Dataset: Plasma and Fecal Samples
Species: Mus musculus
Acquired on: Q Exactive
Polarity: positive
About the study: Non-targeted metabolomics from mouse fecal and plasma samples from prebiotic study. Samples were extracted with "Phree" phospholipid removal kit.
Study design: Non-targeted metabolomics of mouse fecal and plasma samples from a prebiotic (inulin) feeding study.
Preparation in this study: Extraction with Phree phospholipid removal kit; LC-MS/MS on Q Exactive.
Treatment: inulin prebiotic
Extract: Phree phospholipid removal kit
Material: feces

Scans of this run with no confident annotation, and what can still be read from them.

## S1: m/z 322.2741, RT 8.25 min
**large, 15-100%** 79.055 [C6H7+]	81.071 [C6H9+]	93.071 [C7H9+]	95.086 [C7H11+]	107.086 [C8H11+]	109.102 [C8H13+]	121.102 [C9H13+]	135.117 [C10H15+]	163.148 [C12H19+]	177.164 [C13H21+]	243.211 [C18H27+]	261.222 [C18H29O+]	304.263 [C20H34NO+]	322.274 [precursor]
Assignment: Tentatively the lipid NAE 18:3 (C20H35NO2, [M+H]+). Confidence 0.57.

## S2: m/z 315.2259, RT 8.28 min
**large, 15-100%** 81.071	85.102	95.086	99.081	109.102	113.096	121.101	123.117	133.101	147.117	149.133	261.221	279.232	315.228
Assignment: Fragments with one fitting formula: 113.096 C7H13O+, 109.102 C8H13+, 99.081 C6H11O+, 95.086 C7H11+, 85.102 C6H13+, 81.071 C6H9+.

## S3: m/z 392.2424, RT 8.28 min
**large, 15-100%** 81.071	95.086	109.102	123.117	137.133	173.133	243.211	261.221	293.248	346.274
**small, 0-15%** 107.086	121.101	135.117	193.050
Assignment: Candidate ion formulas, none certain: C22H34NO5+ (94% of fragment height). Assuming C22H34NO5+: fragment formulas: 293.248 C19H33O2+, 261.221 C18H29O+, 243.211 C18H27+, 193.050 C10H9O4+, 173.133 C13H17+, 137.133 C10H17+, 135.117 C10H15+, 123.117 C9H15+, 121.101 C9H13+, 109.102 C8H13+, 107.086 C8H11+, 95.086 C7H11+, 81.071 C6H9+.

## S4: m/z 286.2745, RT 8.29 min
**large, 15-100%** 238.253 [C16H32N+]	268.264 [C17H34NO+]
**small, 0-15%** 81.071 [C6H9+]	83.086	93.070	95.086 [C7H11+]	97.102	250.253 [C17H32N+]
Assignment: C17H36NO2+; most likely C17H35NO2 as [M+H]+. No structure assigned. Class: Organooxygen compounds. Confidence 1.00.

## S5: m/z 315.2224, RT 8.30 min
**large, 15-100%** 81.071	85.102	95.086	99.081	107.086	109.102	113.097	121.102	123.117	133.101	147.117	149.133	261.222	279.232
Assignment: Fragments with one fitting formula: 113.097 C7H13O+, 109.102 C8H13+, 107.086 C8H11+, 99.081 C6H11O+, 95.086 C7H11+, 85.102 C6H13+, 81.071 C6H9+.

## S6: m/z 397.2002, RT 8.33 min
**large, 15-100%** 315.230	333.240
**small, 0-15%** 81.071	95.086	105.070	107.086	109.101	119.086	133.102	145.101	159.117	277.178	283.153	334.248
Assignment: Fragments with one fitting formula: 159.117 C12H15+, 145.101 C11H13+, 119.086 C9H11+, 95.086 C7H11+, 81.071 C6H9+.

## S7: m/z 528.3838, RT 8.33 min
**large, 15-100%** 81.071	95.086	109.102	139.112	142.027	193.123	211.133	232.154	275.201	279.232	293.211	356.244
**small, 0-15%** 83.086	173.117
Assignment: Fragments with one fitting formula: 109.102 C8H13+, 95.086 C7H11+, 83.086 C6H11+, 81.071 C6H9+.

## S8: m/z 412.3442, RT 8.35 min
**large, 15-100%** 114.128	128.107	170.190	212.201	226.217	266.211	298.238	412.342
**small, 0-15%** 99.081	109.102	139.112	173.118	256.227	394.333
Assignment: Candidate ion formulas, none certain: C24H46NO4+ (100% of fragment height). The first would be C24H45NO4 as [M+H]+. Assuming C24H46NO4+: fragments: 394.333 C24H44NO3+, 298.238 C17H32NO3+, 266.211 C16H28NO2+, 256.227 C15H30NO2+, 226.217 C14H28NO+, 212.201 C13H26NO+, 173.118 C9H17O3+, 170.190 C11H24N+, 139.112 C9H15O+, 128.107 C7H14NO+, 114.128 C7H16N+, 109.102 C8H13+, 99.081 C6H11O+.

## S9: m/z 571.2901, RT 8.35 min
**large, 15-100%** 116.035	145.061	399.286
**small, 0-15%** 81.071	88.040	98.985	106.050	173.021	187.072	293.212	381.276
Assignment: Fragments with one fitting formula: 145.061 C5H9N2O3+, 116.035 C4H6NO3+, 106.050 C3H8NO3+, 88.040 C3H6NO2+.

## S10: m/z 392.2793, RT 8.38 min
**large, 15-100%** 161.060 [C10H9O2+]	193.050 [C10H9O4+]	275.201 [C18H27O2+]	346.274 [C22H36NO2+]	392.279 [precursor]
**small, 0-15%** 81.071 [C6H9+]	95.086 [C7H11+]	149.060 [C9H9O2+]	164.071 [C9H10NO2+]	289.216 [C19H29O2+]	293.211 [C18H29O3+]	307.227 [C19H31O3+]	329.248 [C22H33O2+]	348.290 [C22H38NO2+]
Assignment: Tentative composition C23H38NO4+. This scan alone may not settle the call. Confidence 0.78.

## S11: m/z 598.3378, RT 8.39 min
**large, 15-100%** 162.055	190.050	208.061	355.263
Assignment: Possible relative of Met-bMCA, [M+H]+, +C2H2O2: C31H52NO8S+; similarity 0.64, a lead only. Candidate ion formulas, none certain: C34H48NO8+ (100% of fragment height); C27H53NO11P+ (100% of fragment height). Assuming C34H48NO8+: assigned ions: 355.263 C24H35O2+, 208.061 C10H10NO4+, 190.050 C10H8NO3+, 162.055 C9H8NO2+.

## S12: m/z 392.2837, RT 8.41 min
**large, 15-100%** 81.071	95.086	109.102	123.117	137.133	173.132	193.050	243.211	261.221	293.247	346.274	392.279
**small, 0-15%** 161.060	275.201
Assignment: Candidate ion formulas, none certain: C20H42NO4S+ (90% of fragment height). Fragments with one fitting formula: 173.132 C13H17+, 137.133 C10H17+, 123.117 C9H15+, 109.102 C8H13+, 95.086 C7H11+, 81.071 C6H9+.

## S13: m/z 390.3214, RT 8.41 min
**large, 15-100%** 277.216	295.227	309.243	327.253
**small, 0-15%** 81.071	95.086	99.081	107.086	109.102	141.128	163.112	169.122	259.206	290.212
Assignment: Candidate ion formulas, none certain: C21H44NO5+ (95% of fragment height). The first would be C21H40O5 as [M+NH4]+. Assuming C21H44NO5+: main product ions: 327.253 C19H35O4+, 309.243 C19H33O3+, 295.227 C18H31O3+, 277.216 C18H29O2+, 259.206 C18H27O+, 169.122 C10H17O2+, 163.112 C11H15O+, 141.128 C9H17O+, 109.102 C8H13+, 107.086 C8H11+, 99.081 C6H11O+, 95.086 C7H11+, 81.071 C6H9+.

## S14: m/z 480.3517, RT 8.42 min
**large, 15-100%** 118.050 [C4H8NO3+]	222.097 [C8H16NO6+]	462.343 [C24H48NO7+]	480.355 [precursor]
**small, 0-15%** 81.071 [C6H9+]	88.040 [C3H6NO2+]	95.086 [C7H11+]	99.045 [C5H7O2+]	117.055 [C5H9O3+]	180.087 [C6H14NO5+]	204.087 [C8H14NO5+]	282.279 [C18H36NO+]	300.290 [C18H38NO2+]	318.300 [C18H40NO3+]
Assignment: Tentative composition C24H50NO8+. Confidence 0.50.

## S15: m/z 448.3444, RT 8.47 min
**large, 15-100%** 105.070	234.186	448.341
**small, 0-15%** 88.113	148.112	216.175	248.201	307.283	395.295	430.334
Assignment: Candidate ion formulas, none certain: C27H46NO4+ (87% of fragment height). Assuming C27H46NO4+: fragment formulas: 430.334 C27H44NO3+, 395.295 C27H39O2+, 248.201 C16H26NO+, 234.186 C15H24NO+, 148.112 C10H14N+, 105.070 C8H9+, 88.113 C5H14N+. Mass differences fit H2O to 430.334.

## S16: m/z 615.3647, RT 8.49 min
**large, 15-100%** 162.055 [C9H8NO2+]	190.050 [C10H8NO3+]	208.061 [C10H10NO4+]	355.264 [C24H35O2+]
Assignment: Tentative composition C34H51N2O8+. Class: Steroids and steroid derivatives. Confidence 0.65.

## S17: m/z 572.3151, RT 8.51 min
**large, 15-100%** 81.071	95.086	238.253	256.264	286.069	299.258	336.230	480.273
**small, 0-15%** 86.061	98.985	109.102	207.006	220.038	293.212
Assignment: Fragments with one fitting formula: 109.102 C8H13+, 95.086 C7H11+, 86.061 C4H8NO+, 81.071 C6H9+.

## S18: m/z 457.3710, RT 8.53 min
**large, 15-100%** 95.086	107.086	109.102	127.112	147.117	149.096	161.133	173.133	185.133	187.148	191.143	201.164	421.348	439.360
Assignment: Candidate ion formulas, none certain: C27H53O3S+ (94% of fragment height). The first would be C27H52O3S as [M+H]+. Assuming C27H53O3S+: assigned ions: 439.360 C27H51O2S+, 201.164 C15H21+, 191.143 C13H19O+, 187.148 C14H19+, 185.133 C14H17+, 173.133 C13H17+, 161.133 C12H17+, 149.096 C10H13O+, 147.117 C11H15+, 127.112 C8H15O+, 109.102 C8H13+, 107.086 C8H11+, 95.086 C7H11+. Mass differences fit H2O to 439.360.

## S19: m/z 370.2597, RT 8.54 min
**large, 15-100%** 154.123 [C9H16NO+]	186.149 [C10H20NO2+]	322.274	352.284
**small, 0-15%** 81.071 [C6H9+]	82.066 [C5H8N+]	95.086 [C7H11+]	97.102 [C7H13+]	107.086 [C8H11+]	109.102 [C8H13+]	125.096 [C8H13O+]	334.274	338.233 [C19H32NO4+]	370.260 [precursor]
Assignment: C20H36NO5+; most likely C20H35NO5 as [M+H]+. No structure assigned. Confidence 0.90.

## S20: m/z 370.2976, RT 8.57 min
**large, 15-100%** 186.149 [C10H20NO2+]	322.274 [C20H36NO2+]	334.274 [C21H36NO2+]	352.285 [C21H38NO3+]
**small, 0-15%** 81.072	82.067	95.088	109.103	121.103	154.123 [C9H16NO+]	166.086 [C9H12NO2+]	276.269 [C19H34N+]	288.269 [C20H34N+]	306.279 [C20H36NO+]
Assignment: Tentative composition C21H40NO4+. Confidence 0.79.

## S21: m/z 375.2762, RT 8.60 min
**large, 15-100%** 81.071 [C6H9+]	95.086 [C7H11+]	107.086 [C8H11+]	109.102 [C8H13+]	121.101 [C9H13+]	133.101 [C10H13+]	135.117 [C10H15+]	147.117 [C11H15+]	149.133 [C11H17+]	161.133 [C12H17+]	275.201 [C18H27O2+]	293.211 [C18H29O3+]	339.268	357.279
Assignment: Tentative composition C20H39O6+. This ion alone may not settle the call. Confidence 0.52.

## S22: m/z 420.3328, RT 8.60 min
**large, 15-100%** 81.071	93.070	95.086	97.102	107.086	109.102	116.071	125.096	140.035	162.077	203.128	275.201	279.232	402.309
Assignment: Fragments with one fitting formula: 140.035 C6H6NO3+, 116.071 C5H10NO2+, 109.102 C8H13+, 107.086 C8H11+, 97.102 C7H13+, 95.086 C7H11+, 93.070 C7H9+, 81.071 C6H9+.

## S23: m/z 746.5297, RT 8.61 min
**large, 15-100%** 131.071 [C6H11O3+]
**small, 0-15%** 103.076 [C5H11O2+]	117.091 [C6H13O2+]	175.133 [C9H19O3+]	189.112 [C9H17O4+]	352.252	353.257	354.251 [C16H36NO7+]
Assignment: C36H76NO14+; most likely C36H72O14 as [M+NH4]+. No structure assigned. Confidence 0.73.
Possible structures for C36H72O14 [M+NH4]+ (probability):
- 10% CC(O)COC(C)COC(C)COC(C)COC(C)COC(C)COC(C)COC(C)COC(C)COC(C)COC(C)COC(C)C(=O)O (in silico)
- 5% CC(O)COC(C)COC(C)COC(C)COC(C)COC(C)COC(C)COC(C)COC(C)COC(C)COC(C)COCCC(=O)O
- 85% something else

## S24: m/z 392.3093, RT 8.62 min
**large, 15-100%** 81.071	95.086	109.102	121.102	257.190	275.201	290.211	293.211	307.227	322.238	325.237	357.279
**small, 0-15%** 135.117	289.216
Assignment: Fragments with one fitting formula: 135.117 C10H15+, 121.102 C9H13+, 109.102 C8H13+, 95.086 C7H11+, 81.071 C6H9+.

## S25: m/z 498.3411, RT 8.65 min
**large, 15-100%** 109.102 [C8H13+]	139.112 [C9H15O+]	151.112 [C10H15O+]	155.107 [C9H15O2+]	165.128 [C11H17O+]	173.118 [C9H17O3+]	195.003	275.201 [C18H27O2+]	293.211 [C18H29O3+]	311.222 [C18H31O4+]
**small, 0-15%** 95.086 [C7H11+]	99.081 [C6H11O+]	177.128 [C12H17O+]	195.138 [C12H19O2+]
Assignment: Tentative composition C27H48NO7+. Confidence 0.89.

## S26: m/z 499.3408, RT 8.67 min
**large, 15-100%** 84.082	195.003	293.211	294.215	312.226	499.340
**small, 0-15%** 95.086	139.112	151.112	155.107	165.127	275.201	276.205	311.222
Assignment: Fragments with one fitting formula: 151.112 C10H15O+, 95.086 C7H11+, 84.082 C5H10N+.

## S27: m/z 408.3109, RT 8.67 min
**large, 15-100%** 337.253 [C24H33O+]	355.263 [C24H35O2+]	373.274 [C24H37O3+]
**small, 0-15%** 107.086	133.101	135.117	147.117	159.117 [C12H15+]	213.164 [C16H21+]	227.179	243.211 [C18H27+]	285.221	319.242 [C24H31+]	408.311 [precursor]
Assignment: [M+NH4]+ of C24H38O4; a weak lead is 7alpha-hydroxy-3-oxo-5beta-cholan-24-oate, CC(CCC(=O)O)C1CCC2C3C(O)CC4CC(=O)CCC4(C)C3CCC12C or something close to it. Confidence 0.67.
Possible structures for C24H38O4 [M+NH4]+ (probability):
- 30% Apocholic acid, CC(CCC(=O)O)C1CCC2=C3CCC4CC(O)CCC4(C)C3CC(O)C21C
- 12% 7alpha-hydroxy-3-oxo-5beta-cholan-24-oate, CC(CCC(=O)O)C1CCC2C3C(O)CC4CC(=O)CCC4(C)C3CCC12C
- 58% something else

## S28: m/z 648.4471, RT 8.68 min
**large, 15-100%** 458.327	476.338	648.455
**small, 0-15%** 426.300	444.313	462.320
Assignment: Candidate ion formulas, none certain: C37H62NO8+ (97% of fragment height). Assuming C37H62NO8+: peaks explained: 476.338 C28H46NO5+, 458.327 C28H44NO4+, 444.313 C27H42NO4+, 426.300 C27H40NO3+.

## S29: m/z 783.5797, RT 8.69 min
**large, 15-100%** 337.253 [C24H33O+]	355.264 [C24H35O2+]	356.267	357.279 [C24H37O2+]	373.274 [C24H37O3+]
**small, 0-15%** 135.117 [C10H15+]	147.117 [C11H15+]	161.133 [C12H17+]	215.180 [C16H23+]	247.169 [C16H23O2+]	321.257 [C24H33+]	338.256	339.268 [C24H35O+]	374.277
Assignment: [M+H]+ of C48H78O8; a weak lead is CC(CCC(=O)O)C1CCC2C3C(O)CC4CC(OC(=O)CCC(C)C5CCC6C7C(O)CC8CC(O)CCC8(C)C7CC(O)C56C)CCC4(C)C3CCC12C or something close to it. Confidence 0.51.
Possible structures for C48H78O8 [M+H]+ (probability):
- 21% CC(CCC(=O)O)C1CCC2C3C(O)CC4CC(OC(=O)CCC(C)C5CCC6C7C(O)CC8CC(O)CCC8(C)C7CC(O)C56C)CCC4(C)C3CCC12C
- 10% CC(CCC(=O)OC1CCC2(C)C(C1)CC(O)C1C2CC(O)C2(C)C(C(C)CCC(=O)O)CCC12)C1CCC2C3CCC4CC(O)CCC4(C)C3CC(O)C12C
- 7% CC(CCC(=O)OC1CCC2(C)C(C1)CC(O)C1C2CC(O)C2(C)C(C(C)CCC(=O)O)CCC12)C1CCC2C3C(O)CC4CC(O)CCC4(C)C3CCC12C
- 62% something else
